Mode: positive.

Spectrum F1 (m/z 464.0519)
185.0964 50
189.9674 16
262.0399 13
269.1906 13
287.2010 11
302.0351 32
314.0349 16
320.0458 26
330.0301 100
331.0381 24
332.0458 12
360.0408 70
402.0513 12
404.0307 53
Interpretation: Mass differences fit C2H4O2 to 404.0307. Collision energy 20.

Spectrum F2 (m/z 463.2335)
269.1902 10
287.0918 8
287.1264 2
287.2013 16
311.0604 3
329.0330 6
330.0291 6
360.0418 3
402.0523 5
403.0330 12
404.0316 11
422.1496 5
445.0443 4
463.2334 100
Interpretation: Ion C25H35O8+, likely [M+H]+ of C25H34O8; structure open. Collision energy 10.

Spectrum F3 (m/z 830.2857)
82.1171 5
163.0333 6
185.0960 100 C13H13O+
210.7691 5
225.0909 12 C15H13O2+
227.1065 10 C15H15O2+
231.1014 20 C14H15O3+
289.7802 5
307.0961 11 C19H15O4+
389.1222 29
529.4815 5
705.6371 5
755.8891 6
815.1089 6
Interpretation: Ion C40H48NO18+, likely [2M+NH4]+ of C20H22O9; structure open. This ion alone may not settle the call. Collision energy 30.

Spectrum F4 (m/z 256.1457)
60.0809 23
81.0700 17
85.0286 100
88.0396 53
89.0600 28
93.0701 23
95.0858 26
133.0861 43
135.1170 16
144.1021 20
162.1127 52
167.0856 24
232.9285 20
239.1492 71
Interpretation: Fragments with one fitting formula: 135.1170 C10H15+, 95.0858 C7H11+, 93.0701 C7H9+, 81.0700 C6H9+, 60.0809 C3H10N+. Collision energy 20.

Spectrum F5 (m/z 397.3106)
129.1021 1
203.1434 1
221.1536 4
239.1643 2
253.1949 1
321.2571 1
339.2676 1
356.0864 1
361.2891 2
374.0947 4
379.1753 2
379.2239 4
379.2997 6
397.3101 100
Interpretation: Mass differences fit H2O to 379.2997, 2 H2O to 361.2891. Fragments with one fitting formula: 129.1021 C6H13N2O+. Collision energy 10.

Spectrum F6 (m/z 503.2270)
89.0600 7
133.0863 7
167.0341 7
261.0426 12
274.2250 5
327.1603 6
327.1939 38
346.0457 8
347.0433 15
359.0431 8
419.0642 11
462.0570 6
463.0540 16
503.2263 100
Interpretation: Ion formula C25H36NaO9+; adduct and structure open. A better scan would help confirm this. Collision energy 20.

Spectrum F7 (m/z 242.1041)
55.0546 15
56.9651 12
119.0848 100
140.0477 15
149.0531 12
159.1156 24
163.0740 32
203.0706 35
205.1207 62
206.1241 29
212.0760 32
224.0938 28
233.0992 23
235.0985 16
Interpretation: Mass differences fit H2O to 224.0938. Fragments with one fitting formula: 55.0546 C4H7+. Collision energy 15.

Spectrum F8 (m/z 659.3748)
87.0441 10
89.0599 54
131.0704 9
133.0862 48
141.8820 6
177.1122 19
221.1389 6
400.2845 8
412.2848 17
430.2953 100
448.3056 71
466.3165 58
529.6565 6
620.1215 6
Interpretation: Fragments with one fitting formula: 133.0862 C6H13O3+, 131.0704 C6H11O3+, 89.0599 C4H9O2+, 87.0441 C4H7O2+. Possible markers: 133.0862 (polyethylene glycol unit), 89.0599 (polyethylene glycol unit). Collision energy 20.

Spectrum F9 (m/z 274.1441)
86.0966 15 C5H12N+ (loss of C11H8O3)
98.9755 10
105.0701 22 C8H9+ (loss of C8H11NO3)
112.0760 11 C6H10NO+ (loss of C10H10O2)
123.0444 12 C7H7O2+ (loss of C9H13NO)
147.0440 10 C9H7O2+ (loss of C7H13NO)
152.1072 11 C9H14NO+ (loss of C7H6O2)
161.0598 13 C10H9O2+ (loss of C6H11NO)
170.9587 24
181.0887 17 C13H11N+•
189.0548 100 C11H9O3+ (loss of C5H11N)
196.1122 85 C14H14N+ (loss of C2H6O3)
250.9699 25
274.1440 37 precursor
Interpretation: Tentatively O=C(C=CC=Cc1ccc(O)c(O)c1)N1CCCCC1 (C16H19NO3, [M+H]+). Collision energy 30.
Chance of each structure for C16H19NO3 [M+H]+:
  O=C(C=CC=Cc1ccc(O)c(O)c1)N1CCCCC1 0.63
  CC1CCCN1C(=O)C=CC=Cc1ccc(O)c(O)c1 0.03
  not listed 0.34

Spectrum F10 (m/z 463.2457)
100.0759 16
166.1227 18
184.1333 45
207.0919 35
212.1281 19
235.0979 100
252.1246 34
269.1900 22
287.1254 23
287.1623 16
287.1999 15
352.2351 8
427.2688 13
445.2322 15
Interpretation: Mass differences fit HCl to 427.2688. Fragments with one fitting formula: 166.1227 C10H16NO+, 100.0759 C5H10NO+. Collision energy 20.

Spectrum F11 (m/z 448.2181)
148.0042 15
168.1020 18 C9H14NO2+
169.1056 16
181.0862 65 C10H13O3+
185.0961 13 C13H13O+
219.1382 69 C14H19O2+
237.1487 74 C14H21O3+
237.1852 13 C15H25O2+
285.0918 15
294.1897 13
305.0595 24
392.0921 17
407.1152 100
425.1277 15
Interpretation: Best ion formula, uncertain: C20H34NO10+. Collision energy 25.

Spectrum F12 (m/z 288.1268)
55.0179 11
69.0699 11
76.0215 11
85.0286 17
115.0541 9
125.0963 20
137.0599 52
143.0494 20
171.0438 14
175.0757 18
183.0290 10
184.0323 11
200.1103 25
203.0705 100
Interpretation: Ranked ion formulas (unconfirmed): C13H22NO4S+ (68% of fragment height). Fragments with one fitting formula: 137.0599 C8H9O2+, 125.0963 C8H13O+, 115.0541 C9H7+, 85.0286 C4H5O2+, 69.0699 C5H9+, 55.0179 C3H3O+. Collision energy 40.

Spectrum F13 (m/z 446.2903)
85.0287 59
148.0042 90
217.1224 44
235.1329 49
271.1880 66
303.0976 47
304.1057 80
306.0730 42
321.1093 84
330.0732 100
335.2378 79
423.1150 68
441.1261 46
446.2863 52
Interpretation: Fragments with one fitting formula: 85.0287 C4H5O2+. Collision energy 30.

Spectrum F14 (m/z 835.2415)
89.0598 6 C4H9O2+
130.0105 3
132.1140 3
133.0859 6 C6H13O3+
135.0299 3
199.0217 8 C6H8NaO6+
231.1414 5
248.1679 9
253.0841 84 C14H14NaO3+
429.1165 100 C20H22NaO9+
516.3200 3
602.1475 3
623.2649 4
676.2580 3
Interpretation: Best ion formula, uncertain: C40H44NaO18+. Collision energy 20.

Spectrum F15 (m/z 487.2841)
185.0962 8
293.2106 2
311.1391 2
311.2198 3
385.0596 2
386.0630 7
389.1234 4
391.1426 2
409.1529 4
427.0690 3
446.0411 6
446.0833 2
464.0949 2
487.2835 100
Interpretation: No annotation. Collision energy 15.

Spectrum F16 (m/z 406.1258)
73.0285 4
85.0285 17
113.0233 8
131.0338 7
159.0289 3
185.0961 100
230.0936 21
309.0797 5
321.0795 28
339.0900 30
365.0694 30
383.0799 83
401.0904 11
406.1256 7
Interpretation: Mass differences fit C6H8O6 to 230.0936. Fragments with one fitting formula: 131.0338 C5H7O4+, 113.0233 C5H5O3+, 85.0285 C4H5O2+. Collision energy 25.

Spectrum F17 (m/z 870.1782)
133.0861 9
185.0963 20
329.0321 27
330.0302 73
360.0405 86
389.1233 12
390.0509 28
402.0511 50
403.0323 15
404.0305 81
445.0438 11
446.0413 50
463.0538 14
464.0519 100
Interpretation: Fragments with one fitting formula: 133.0861 C6H13O3+. Collision energy 20.

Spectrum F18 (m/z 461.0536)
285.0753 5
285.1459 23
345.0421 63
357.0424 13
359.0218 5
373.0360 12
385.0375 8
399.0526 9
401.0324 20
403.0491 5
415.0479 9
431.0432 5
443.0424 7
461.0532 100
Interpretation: Mass differences fit H2O to 443.0424, CH2O2 to 415.0479, C2H4O2 to 401.0324. Collision energy 10.

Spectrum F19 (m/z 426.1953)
126.0224 12 C2H8NO3S+
149.0965 7 C10H13O+
165.0914 100 C10H13O2+
177.0913 10 C11H13O2+
189.0916 7 C12H13O2+
191.1070 6 C12H15O2+
203.1071 19 C13H15O2+
205.1229 9 C13H17O2+
208.0646 7 C7H14NO4S+
255.1749 6 C18H23O+ (loss of C3H9NO5S)
273.1495 6 C17H21O3+ (loss of C4H11NO3S)
273.1854 9 C18H25O2+ (loss of C3H7NO4S)
283.1698 20 C19H23O2+ (loss of C2H9NO4S)
301.1803 30 C19H25O3+ (loss of C2H7NO3S)
Interpretation: Ion C21H32NO6S+, likely [M+H]+ of C21H31NO6S; structure open. Collision energy 30.

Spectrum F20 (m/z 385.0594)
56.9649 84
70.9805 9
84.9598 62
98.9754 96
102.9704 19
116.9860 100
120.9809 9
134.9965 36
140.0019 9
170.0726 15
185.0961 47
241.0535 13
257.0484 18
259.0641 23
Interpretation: Probably not a sample metabolite as such: calcium adduct ion, CaC18H17O7+. Collision energy 50.

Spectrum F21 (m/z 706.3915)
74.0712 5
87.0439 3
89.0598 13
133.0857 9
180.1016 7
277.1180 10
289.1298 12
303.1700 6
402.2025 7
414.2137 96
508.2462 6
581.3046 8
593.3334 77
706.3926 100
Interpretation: Fragments with one fitting formula: 133.0857 C6H13O3+, 89.0598 C4H9O2+, 74.0712 C2H8N3+. Collision energy 20.

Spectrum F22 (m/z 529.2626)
137.0611 1
275.1642 18 C17H23O3+
293.1748 31 C17H25O4+
294.1779 1
317.1755 1
335.1855 1
353.1355 2
353.1732 1
353.2040 1
353.2293 9
369.1663 1
433.1870 1
469.2085 1
529.2624 100 precursor
Interpretation: Ion C24H42NaO11+, likely [M+Na]+ of C24H42O11; structure open. A better scan would help confirm this. Collision energy 10.

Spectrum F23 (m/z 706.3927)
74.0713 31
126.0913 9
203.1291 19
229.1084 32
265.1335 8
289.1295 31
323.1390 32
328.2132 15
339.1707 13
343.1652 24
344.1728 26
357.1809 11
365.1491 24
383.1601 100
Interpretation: Fragments with one fitting formula: 126.0913 C7H12NO+, 74.0713 C2H8N3+. Collision energy 50.

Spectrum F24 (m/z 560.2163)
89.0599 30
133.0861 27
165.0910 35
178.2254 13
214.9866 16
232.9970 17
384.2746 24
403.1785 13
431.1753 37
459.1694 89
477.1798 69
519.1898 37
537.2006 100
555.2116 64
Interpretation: Fragments with one fitting formula: 133.0861 C6H13O3+, 89.0599 C4H9O2+. Possible markers: 133.0861 (polyethylene glycol unit), 89.0599 (polyethylene glycol unit). Collision energy 20.

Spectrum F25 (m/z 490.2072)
112.0759 16 C6H10NO+
180.1019 4
229.0862 41 C14H13O3+
261.1840 3
279.1952 4 C17H27O3+
293.1862 3
296.1679 5
297.1116 5
305.1858 3
314.1393 5 C18H20NO4+ (loss of C7H12O5)
314.1756 100 C19H24NO3+ (loss of C6H8O6)
314.1981 3
430.2682 10
490.2070 8 precursor
Interpretation: Best ion formula, uncertain: C25H32NO9+. Collision energy 20.

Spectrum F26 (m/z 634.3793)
87.0442 1
89.0598 7 C4H9O2+
114.0662 2
133.0860 7 C6H13O3+
177.1123 2
279.2318 3
341.1147 1
381.2626 2
381.6801 1
439.3244 1
440.3276 3
458.3476 100 C25H48NO6+ (loss of C6H8O6)
625.6245 1
634.3806 41 precursor
Interpretation: Best ion formula, uncertain: C31H56NO12+. A better scan would help confirm this. Collision energy 20.

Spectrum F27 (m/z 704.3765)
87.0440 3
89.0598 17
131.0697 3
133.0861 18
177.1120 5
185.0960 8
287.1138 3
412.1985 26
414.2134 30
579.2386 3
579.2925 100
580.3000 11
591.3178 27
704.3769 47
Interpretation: Ranked ion formulas (unconfirmed): C36H54N3O11+ (92% of fragment height). Fragments with one fitting formula: 133.0861 C6H13O3+, 89.0598 C4H9O2+. Possible markers: 133.0861 (polyethylene glycol unit), 89.0598 (polyethylene glycol unit). Collision energy 20.

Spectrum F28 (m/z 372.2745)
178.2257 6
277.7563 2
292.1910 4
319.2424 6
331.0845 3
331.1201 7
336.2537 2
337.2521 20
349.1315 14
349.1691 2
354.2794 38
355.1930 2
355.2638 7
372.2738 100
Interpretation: Best ion formula, uncertain: C20H38NO5+. A better scan would help confirm this. Collision energy 10.

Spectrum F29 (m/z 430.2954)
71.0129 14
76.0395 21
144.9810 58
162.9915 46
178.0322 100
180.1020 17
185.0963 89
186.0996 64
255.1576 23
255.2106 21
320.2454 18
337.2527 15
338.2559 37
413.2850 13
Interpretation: Fragments with one fitting formula: 76.0395 C2H6NO2+, 71.0129 C3H3O2+. Collision energy 30.

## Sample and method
Source given for the study: Homo sapiens
Project: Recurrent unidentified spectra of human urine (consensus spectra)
